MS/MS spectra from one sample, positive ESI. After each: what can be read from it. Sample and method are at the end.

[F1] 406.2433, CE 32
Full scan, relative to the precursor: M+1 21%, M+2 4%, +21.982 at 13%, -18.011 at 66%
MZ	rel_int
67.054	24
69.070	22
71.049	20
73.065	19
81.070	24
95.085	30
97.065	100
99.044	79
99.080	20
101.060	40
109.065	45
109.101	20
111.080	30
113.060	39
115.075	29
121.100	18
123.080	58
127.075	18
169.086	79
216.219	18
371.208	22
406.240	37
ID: Likely formula C19H32O8 ([M+NH4]+, ion C19H36NO8+). Retention 47 s.
Peak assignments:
  67.054 = C5H7+
  69.070 = C5H9+
  71.049 = C4H7O+
  73.065 = C4H9O+
  81.070 = C6H9+
  95.085 = C7H11+
  97.065 = C6H9O+
  99.044 = C5H7O2+
  99.080 = C6H11O+
  101.060 = C5H9O2+
  109.065 = C7H9O+
  109.101 = C8H13+
  111.080 = C7H11O+
  113.060 = C6H9O2+
  115.075 = C6H11O2+
  127.075 = C7H11O2+
  169.086 = C9H13O3+
  406.240 = C19H36NO8+ (precursor)

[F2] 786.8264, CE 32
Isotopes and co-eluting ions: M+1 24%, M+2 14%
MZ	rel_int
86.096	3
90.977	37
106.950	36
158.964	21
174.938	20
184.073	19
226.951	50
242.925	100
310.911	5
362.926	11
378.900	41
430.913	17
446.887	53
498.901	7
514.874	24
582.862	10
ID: Reads as salt cluster ion (C11H7O18F6Na9K+). Retention 81 s.

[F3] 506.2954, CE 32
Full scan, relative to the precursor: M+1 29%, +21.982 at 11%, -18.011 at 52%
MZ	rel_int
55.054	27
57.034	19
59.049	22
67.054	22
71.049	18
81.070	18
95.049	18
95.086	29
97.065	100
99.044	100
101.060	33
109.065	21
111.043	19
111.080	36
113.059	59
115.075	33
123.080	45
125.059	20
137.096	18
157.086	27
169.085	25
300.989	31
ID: Best ion formula, uncertain: C24H44NO10+. The call may need more than this one scan. Retention 52 s.
Peak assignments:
  55.054 = C4H7+
  57.034 = C3H5O+
  59.049 = C3H7O+
  67.054 = C5H7+
  71.049 = C4H7O+
  81.070 = C6H9+
  95.049 = C6H7O+
  95.086 = C7H11+
  97.065 = C6H9O+
  99.044 = C5H7O2+
  101.060 = C5H9O2+
  109.065 = C7H9O+
  111.043 = C6H7O2+
  111.080 = C7H11O+
  113.059 = C6H9O2+
  115.075 = C6H11O2+
  125.059 = C7H9O2+
  137.096 = C9H13O+
  157.086 = C8H13O3+
  169.085 = C9H13O3+

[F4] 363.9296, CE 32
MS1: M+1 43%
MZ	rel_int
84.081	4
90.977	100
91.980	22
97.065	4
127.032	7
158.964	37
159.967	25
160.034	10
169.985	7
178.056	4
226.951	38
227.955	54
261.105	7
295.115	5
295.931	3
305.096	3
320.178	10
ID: Likely inorganic or metal-containing ion. Retention 80 s.

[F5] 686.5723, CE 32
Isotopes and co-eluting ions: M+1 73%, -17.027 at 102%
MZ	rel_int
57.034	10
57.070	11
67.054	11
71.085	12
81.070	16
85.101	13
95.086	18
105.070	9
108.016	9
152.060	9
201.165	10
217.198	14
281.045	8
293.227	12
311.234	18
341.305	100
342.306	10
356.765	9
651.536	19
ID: Best ion formula, uncertain: C43H76NO5+. Retention 27 s.
Peak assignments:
  57.034 = C3H5O+
  57.070 = C4H9+
  67.054 = C5H7+
  71.085 = C5H11+
  81.070 = C6H9+
  85.101 = C6H13+
  95.086 = C7H11+
  105.070 = C8H9+
  201.165 = C15H21+
  293.227 = C22H29+
  341.305 = C21H41O3+
  651.536 = C43H71O4+ (loss of H2O + NH3)

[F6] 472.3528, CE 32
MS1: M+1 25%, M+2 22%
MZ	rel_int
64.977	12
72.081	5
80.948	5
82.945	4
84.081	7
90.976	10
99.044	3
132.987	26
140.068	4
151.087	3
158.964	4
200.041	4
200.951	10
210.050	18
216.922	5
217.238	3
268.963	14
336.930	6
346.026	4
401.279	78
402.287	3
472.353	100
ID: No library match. Formula: undetermined. Fragments with one fitting formula: 84.081 C5H10N+, 72.081 C4H10N+. Retention 79 s.

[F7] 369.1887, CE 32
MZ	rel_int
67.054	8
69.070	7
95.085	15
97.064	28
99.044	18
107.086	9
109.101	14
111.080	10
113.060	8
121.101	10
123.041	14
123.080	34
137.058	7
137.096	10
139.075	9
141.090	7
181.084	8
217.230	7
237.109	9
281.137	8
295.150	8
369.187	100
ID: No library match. Formula candidates: C17H30NaO7+, score 0.21. Fragments with one fitting formula: 109.101 C8H13+, 107.086 C8H11+, 95.085 C7H11+, 69.070 C5H9+, 67.054 C5H7+. The spectrum may be mixed. Retention 55 s.

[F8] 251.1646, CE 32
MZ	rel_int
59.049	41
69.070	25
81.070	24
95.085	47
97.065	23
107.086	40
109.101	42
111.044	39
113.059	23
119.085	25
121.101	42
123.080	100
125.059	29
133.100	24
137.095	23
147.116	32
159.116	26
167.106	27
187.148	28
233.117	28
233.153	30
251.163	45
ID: Likely formula C15H22O3 ([M+H]+, ion C15H23O3+). The spectrum may be mixed. Retention 66 s.
Peak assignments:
  59.049 = C3H7O+
  69.070 = C5H9+
  81.070 = C6H9+
  95.085 = C7H11+
  97.065 = C6H9O+
  107.086 = C8H11+
  109.101 = C8H13+
  111.044 = C6H7O2+
  113.059 = C6H9O2+
  119.085 = C9H11+
  125.059 = C7H9O2+
  133.100 = C10H13+
  137.095 = C9H13O+
  147.116 = C11H15+
  159.116 = C12H15+ (loss of C3H8O3)
  167.106 = C10H15O2+ (loss of C5H8O)
  187.148 = C14H19+ (loss of CH2O2 + H2O)
  233.153 = C15H21O2+ (loss of H2O)
  251.163 = C15H23O3+ (precursor)

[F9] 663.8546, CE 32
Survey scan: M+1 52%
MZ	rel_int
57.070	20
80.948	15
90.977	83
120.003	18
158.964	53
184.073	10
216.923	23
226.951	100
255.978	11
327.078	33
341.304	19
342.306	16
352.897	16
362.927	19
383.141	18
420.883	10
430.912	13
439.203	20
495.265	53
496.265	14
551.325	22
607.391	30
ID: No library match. Formula: undetermined. Fragments with one fitting formula: 57.070 C4H9+. Retention 80 s.

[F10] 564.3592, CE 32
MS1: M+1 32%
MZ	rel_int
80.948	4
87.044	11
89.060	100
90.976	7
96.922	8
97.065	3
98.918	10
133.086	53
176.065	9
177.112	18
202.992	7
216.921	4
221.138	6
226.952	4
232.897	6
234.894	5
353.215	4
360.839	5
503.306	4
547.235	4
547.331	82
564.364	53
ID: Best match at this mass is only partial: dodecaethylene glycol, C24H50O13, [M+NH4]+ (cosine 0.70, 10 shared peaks). Formula candidates: C28H51N3NaO7+, score 0.14. Mass differences fit NH3 to 547.331. Fragments with one fitting formula: 89.060 C4H9O2+, 87.044 C4H7O2+. Commonly read as 89.060 (polyethylene glycol unit), though other structures fit. Retention 81 s.

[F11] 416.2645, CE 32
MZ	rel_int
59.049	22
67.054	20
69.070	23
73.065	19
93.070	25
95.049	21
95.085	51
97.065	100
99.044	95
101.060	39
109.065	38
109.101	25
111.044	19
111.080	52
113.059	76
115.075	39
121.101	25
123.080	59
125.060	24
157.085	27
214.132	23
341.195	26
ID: Likely formula C21H34O7 ([M+NH4]+, ion C21H38NO7+). The spectrum may be mixed. Retention 70 s.
Peak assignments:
  59.049 = C3H7O+
  67.054 = C5H7+
  69.070 = C5H9+
  73.065 = C4H9O+
  93.070 = C7H9+
  95.049 = C6H7O+
  95.085 = C7H11+
  97.065 = C6H9O+
  99.044 = C5H7O2+
  101.060 = C5H9O2+
  109.065 = C7H9O+
  109.101 = C8H13+
  111.044 = C6H7O2+
  111.080 = C7H11O+
  113.059 = C6H9O2+
  115.075 = C6H11O2+
  125.060 = C7H9O2+
  157.085 = C8H13O3+
  341.195 = C18H29O6+ (loss of C3H9NO)

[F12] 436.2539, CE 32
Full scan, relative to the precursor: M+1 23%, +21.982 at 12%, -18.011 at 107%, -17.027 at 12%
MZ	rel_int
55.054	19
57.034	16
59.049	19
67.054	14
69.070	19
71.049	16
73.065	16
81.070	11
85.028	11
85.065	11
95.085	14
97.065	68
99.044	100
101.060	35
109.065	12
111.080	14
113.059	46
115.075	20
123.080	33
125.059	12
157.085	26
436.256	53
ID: Likely formula C20H34O9 ([M+NH4]+, ion C20H38NO9+). Retention 46 s.
Peak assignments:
  55.054 = C4H7+
  57.034 = C3H5O+
  59.049 = C3H7O+
  67.054 = C5H7+
  69.070 = C5H9+
  71.049 = C4H7O+
  73.065 = C4H9O+
  81.070 = C6H9+
  85.028 = C4H5O2+
  85.065 = C5H9O+
  95.085 = C7H11+
  97.065 = C6H9O+
  99.044 = C5H7O2+
  101.060 = C5H9O2+
  109.065 = C7H9O+
  111.080 = C7H11O+
  113.059 = C6H9O2+
  115.075 = C6H11O2+
  125.059 = C7H9O2+
  157.085 = C8H13O3+
  436.256 = C20H38NO9+ (precursor)

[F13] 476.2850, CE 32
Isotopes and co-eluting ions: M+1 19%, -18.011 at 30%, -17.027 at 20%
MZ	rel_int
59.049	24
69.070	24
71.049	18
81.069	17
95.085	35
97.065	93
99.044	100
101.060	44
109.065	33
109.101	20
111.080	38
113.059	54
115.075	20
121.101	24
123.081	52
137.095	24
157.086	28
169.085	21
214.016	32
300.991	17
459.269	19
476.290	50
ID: Best ion formula, uncertain: C23H42NO9+. Retention 40 s.
Peak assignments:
  59.049 = C3H7O+
  69.070 = C5H9+
  71.049 = C4H7O+
  81.069 = C6H9+
  95.085 = C7H11+
  97.065 = C6H9O+
  99.044 = C5H7O2+
  101.060 = C5H9O2+
  109.065 = C7H9O+
  109.101 = C8H13+
  111.080 = C7H11O+
  113.059 = C6H9O2+
  115.075 = C6H11O2+
  137.095 = C9H13O+
  157.086 = C8H13O3+
  169.085 = C9H13O3+
  476.290 = C23H42NO9+ (precursor)

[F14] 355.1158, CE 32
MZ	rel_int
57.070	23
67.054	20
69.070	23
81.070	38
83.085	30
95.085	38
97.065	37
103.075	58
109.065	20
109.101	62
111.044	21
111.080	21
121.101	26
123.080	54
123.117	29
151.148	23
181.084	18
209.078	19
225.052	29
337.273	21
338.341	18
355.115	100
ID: Likely formula C15H24O7 ([M+K]+, ion C15H24KO7+). This ion alone may not settle the call. The spectrum may be mixed. Retention 61 s.
Peak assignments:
  57.070 = C4H9+
  67.054 = C5H7+
  69.070 = C5H9+
  81.070 = C6H9+
  83.085 = C6H11+
  95.085 = C7H11+
  97.065 = C6H9O+
  103.075 = C5H11O2+
  109.065 = C7H9O+
  109.101 = C8H13+
  111.044 = C6H7O2+
  111.080 = C7H11O+
  151.148 = C11H19+
  225.052 = C9H14KO4+
  355.115 = C15H24KO7+ (precursor)

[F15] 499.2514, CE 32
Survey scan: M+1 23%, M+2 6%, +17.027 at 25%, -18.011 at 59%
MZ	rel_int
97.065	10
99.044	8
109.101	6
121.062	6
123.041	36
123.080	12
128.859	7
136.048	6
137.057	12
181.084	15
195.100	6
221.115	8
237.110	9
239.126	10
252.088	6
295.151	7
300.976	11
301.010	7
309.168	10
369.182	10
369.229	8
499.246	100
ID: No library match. Formula candidates: C23H40NaO10+, score 0.16. Fragments with one fitting formula: 109.101 C8H13+. Retention 65 s.

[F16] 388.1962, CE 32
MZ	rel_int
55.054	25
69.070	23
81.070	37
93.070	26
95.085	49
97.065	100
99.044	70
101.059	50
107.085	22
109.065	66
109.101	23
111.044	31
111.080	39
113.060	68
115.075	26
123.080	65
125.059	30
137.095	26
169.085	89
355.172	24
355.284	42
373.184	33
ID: Best ion formula, uncertain: C18H30NO8+. The spectrum may be mixed. Retention 40 s.
Peak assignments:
  55.054 = C4H7+
  69.070 = C5H9+
  81.070 = C6H9+
  93.070 = C7H9+
  95.085 = C7H11+
  97.065 = C6H9O+
  99.044 = C5H7O2+
  101.059 = C5H9O2+
  107.085 = C8H11+
  109.065 = C7H9O+
  109.101 = C8H13+
  111.044 = C6H7O2+
  111.080 = C7H11O+
  113.060 = C6H9O2+
  115.075 = C6H11O2+
  125.059 = C7H9O2+
  137.095 = C9H13O+
  169.085 = C9H13O3+

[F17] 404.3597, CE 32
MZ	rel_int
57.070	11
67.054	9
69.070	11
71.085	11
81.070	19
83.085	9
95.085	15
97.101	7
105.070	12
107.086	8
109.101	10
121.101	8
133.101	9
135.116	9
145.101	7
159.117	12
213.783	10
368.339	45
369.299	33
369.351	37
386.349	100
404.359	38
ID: Best ion formula, uncertain: C27H47O2+. What was isolated is the M+1 isotope of that ion. The spectrum may be mixed. Retention 14 s.

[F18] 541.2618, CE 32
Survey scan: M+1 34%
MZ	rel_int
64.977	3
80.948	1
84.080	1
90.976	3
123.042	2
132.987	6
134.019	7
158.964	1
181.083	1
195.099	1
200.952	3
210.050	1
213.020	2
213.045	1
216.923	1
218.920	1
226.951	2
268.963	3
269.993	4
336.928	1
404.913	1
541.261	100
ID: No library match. Formula: undetermined. Fragments with one fitting formula: 84.080 C5H10N+. Commonly read as 84.080 (lysine or pipecolate immonium), though other structures fit. Retention 80 s.

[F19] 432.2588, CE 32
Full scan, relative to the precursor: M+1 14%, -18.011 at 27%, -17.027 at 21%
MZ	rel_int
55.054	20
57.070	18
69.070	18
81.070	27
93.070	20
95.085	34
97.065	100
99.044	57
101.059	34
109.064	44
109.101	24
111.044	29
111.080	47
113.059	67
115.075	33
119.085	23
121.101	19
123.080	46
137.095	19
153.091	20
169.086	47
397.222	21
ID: Likely formula C21H34O8 ([M+NH4]+, ion C21H38NO8+). Retention 39 s.
Peak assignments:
  55.054 = C4H7+
  57.070 = C4H9+
  69.070 = C5H9+
  81.070 = C6H9+
  93.070 = C7H9+
  95.085 = C7H11+
  97.065 = C6H9O+
  99.044 = C5H7O2+
  101.059 = C5H9O2+
  109.064 = C7H9O+
  109.101 = C8H13+
  111.044 = C6H7O2+
  111.080 = C7H11O+
  113.059 = C6H9O2+
  115.075 = C6H11O2+
  119.085 = C9H11+
  137.095 = C9H13O+
  153.091 = C9H13O2+
  169.086 = C9H13O3+
  397.222 = C21H33O7+ (loss of H2O + NH3)

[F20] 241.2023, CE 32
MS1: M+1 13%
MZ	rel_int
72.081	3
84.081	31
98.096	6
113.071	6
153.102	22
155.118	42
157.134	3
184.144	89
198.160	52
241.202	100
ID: Best ion formula, uncertain: C12H25N4O+. Retention 76 s.
Peak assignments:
  84.081 = C5H10N+
  98.096 = C6H12N+
  113.071 = C5H9N2O+
  153.102 = C8H13N2O+ (loss of C4H12N2)
  155.118 = C8H15N2O+ (loss of C4H10N2)
  184.144 = C9H18N3O+ (loss of C3H7N)
  198.160 = C10H20N3O+ (loss of C2H5N)
  241.202 = C12H25N4O+ (precursor)

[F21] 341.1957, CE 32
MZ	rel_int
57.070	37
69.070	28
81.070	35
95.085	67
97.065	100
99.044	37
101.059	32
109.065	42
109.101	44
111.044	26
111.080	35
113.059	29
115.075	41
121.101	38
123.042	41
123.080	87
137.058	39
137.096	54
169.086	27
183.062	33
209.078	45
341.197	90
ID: Best ion formula, uncertain: C18H29O6+. This scan alone may not settle the call. The spectrum may be mixed. Retention 43 s.
Peak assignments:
  57.070 = C4H9+
  69.070 = C5H9+
  81.070 = C6H9+
  95.085 = C7H11+
  97.065 = C6H9O+
  99.044 = C5H7O2+
  101.059 = C5H9O2+
  109.065 = C7H9O+
  109.101 = C8H13+
  111.044 = C6H7O2+
  111.080 = C7H11O+
  113.059 = C6H9O2+
  115.075 = C6H11O2+
  137.096 = C9H13O+
  169.086 = C9H13O3+
  341.197 = C18H29O6+ (precursor)

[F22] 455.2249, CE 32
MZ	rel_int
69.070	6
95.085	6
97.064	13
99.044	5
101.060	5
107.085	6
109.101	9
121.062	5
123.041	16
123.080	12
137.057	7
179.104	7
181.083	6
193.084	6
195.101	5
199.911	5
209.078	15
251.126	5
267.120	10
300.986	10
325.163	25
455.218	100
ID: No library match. Formula candidates: C21H36NaO9+, score 0.17. Fragments with one fitting formula: 109.101 C8H13+, 107.085 C8H11+, 95.085 C7H11+, 69.070 C5H9+. The spectrum may be mixed. Retention 43 s.

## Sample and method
Organism: Mus musculus
Mass spectrometer: Thermo Q Exactive HF hybrid Orbitrap
Sample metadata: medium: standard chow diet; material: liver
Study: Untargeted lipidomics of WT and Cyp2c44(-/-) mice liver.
